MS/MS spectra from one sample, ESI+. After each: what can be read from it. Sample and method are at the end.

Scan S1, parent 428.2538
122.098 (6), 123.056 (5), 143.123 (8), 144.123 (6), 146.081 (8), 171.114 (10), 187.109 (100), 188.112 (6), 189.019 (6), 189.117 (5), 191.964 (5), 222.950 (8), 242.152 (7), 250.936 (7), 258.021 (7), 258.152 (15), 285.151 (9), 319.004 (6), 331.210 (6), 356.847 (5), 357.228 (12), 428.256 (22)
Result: No formula scored well. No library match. Eluted at 42 s.

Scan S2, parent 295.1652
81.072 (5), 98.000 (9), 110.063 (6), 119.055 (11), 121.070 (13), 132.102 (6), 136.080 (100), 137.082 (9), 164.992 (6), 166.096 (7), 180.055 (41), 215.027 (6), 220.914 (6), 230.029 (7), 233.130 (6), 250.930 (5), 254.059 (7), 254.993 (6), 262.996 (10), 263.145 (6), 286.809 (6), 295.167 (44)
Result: C15H23N2O4+; most likely C15H22N2O4 as [M+H]+. No structure assigned. Much of the strong signal is not assigned to this ion. Eluted at 113 s.

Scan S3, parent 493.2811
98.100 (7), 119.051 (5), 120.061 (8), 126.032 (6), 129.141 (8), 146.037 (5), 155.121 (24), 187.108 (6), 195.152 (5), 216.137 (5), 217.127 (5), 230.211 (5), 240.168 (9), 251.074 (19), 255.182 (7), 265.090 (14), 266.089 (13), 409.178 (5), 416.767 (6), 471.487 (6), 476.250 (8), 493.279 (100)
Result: Composition C28H37N4O4+; not identified further. This scan alone may not settle the call. Eluted at 147 s.

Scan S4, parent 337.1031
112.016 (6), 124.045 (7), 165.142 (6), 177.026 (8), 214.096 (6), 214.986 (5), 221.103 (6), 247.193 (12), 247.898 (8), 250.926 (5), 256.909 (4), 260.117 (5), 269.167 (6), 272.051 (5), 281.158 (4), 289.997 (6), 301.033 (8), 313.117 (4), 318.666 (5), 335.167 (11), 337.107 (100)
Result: Ion formula probably C18H18NaO5+. Another ion of the same compound would help confirm this. Eluted at 48 s.

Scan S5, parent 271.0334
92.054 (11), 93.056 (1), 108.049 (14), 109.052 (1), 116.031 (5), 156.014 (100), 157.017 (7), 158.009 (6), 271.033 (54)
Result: sulfamethizole, Cc1nnc(NS(=O)(=O)c2ccc(N)cc2)s1; C9H10N4O2S2, [M+H]+. No standard was run. Eluted at 132 s.

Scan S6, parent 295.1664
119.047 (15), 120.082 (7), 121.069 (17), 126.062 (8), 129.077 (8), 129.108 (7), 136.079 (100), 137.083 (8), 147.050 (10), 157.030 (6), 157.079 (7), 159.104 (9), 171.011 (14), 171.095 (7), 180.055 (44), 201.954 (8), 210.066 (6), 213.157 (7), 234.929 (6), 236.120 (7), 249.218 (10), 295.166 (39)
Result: C15H23N2O4+; most likely C15H22N2O4 as [M+H]+. No structure assigned. Much of the strong signal is not assigned to this ion. Eluted at 111 s.

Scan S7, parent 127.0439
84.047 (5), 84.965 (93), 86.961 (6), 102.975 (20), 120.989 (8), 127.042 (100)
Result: Reads as inorganic or metal-containing ion. (p = 0.80). Eluted at 68 s.

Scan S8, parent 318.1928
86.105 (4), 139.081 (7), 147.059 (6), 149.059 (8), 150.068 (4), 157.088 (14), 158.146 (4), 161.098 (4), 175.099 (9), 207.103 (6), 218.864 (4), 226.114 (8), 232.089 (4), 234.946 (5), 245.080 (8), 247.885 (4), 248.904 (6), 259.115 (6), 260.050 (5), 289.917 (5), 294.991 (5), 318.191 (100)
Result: Composition C15H28NO6+; not identified further. This scan alone may not settle the call. Eluted at 127 s.

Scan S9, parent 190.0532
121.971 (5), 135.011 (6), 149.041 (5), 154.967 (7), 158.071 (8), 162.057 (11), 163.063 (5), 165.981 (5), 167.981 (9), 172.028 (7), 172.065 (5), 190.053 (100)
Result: Ion formula probably C7H12NO3S+. Another ion of the same compound would help confirm this. Eluted at 78 s.

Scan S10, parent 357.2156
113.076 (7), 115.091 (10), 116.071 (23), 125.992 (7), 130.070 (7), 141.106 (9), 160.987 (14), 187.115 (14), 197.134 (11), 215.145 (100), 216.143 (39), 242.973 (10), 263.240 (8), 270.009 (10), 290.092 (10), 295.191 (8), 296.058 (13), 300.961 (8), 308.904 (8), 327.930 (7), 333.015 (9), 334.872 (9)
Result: No formula scored well. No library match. Eluted at 44 s.

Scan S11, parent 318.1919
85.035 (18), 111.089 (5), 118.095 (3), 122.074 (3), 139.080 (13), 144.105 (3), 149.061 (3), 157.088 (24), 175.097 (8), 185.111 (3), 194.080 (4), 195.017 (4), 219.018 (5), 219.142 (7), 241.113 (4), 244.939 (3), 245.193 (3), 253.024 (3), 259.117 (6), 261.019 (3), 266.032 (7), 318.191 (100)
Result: Composition C15H28NO6+; not identified further. This scan alone may not settle the call. Eluted at 128 s.

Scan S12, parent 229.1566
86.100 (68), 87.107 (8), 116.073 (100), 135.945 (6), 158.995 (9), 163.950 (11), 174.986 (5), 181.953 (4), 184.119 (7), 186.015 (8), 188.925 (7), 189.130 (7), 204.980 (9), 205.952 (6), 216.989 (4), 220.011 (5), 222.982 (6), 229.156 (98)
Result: Composition C11H21N2O3+; not identified further. This scan alone may not settle the call. Much of the strong signal is not assigned to this ion. Eluted at 64 s.

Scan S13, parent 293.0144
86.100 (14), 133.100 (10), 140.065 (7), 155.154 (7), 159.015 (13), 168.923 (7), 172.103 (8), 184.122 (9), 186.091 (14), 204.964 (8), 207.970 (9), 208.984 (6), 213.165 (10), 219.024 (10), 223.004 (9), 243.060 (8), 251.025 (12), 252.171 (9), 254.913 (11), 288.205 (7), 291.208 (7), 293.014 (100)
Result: Ion formula probably C9H10N4NaO2S2+. This scan alone may not settle the call. Eluted at 132 s.

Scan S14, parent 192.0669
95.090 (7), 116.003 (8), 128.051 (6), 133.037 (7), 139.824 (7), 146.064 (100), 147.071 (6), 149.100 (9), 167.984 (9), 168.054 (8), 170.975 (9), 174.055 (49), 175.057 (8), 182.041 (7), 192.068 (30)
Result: Ion formula probably C10H10NO3+. This scan alone may not settle the call. Eluted at 130 s.

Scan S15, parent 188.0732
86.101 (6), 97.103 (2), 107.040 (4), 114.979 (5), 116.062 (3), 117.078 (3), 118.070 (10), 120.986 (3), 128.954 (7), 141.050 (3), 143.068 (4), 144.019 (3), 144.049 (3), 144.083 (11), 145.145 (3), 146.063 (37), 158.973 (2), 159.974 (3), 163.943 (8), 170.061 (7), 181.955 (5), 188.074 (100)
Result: C8H14NO2S+; most likely C8H13NO2S as [M+H]+. No structure assigned. This scan alone may not settle the call. (p = 0.74). Eluted at 54 s.
Fragment ions: 188.074: precursor; 146.063: C6H12NOS+ loss of C2H2O; 144.083: C7H14NS+ loss of CO2; 144.049: C6H10NOS+ loss of C2H4O; 118.070: C5H12NS+ loss of C3H2O2

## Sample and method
Source: Homo sapiens
MS platform: impact
Extract: ethanol-water (9:1)
Material: feces
Method: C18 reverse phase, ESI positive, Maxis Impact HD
Time: day 18
Clinical group: healthy
Dataset: Malawi Legume Study
Repository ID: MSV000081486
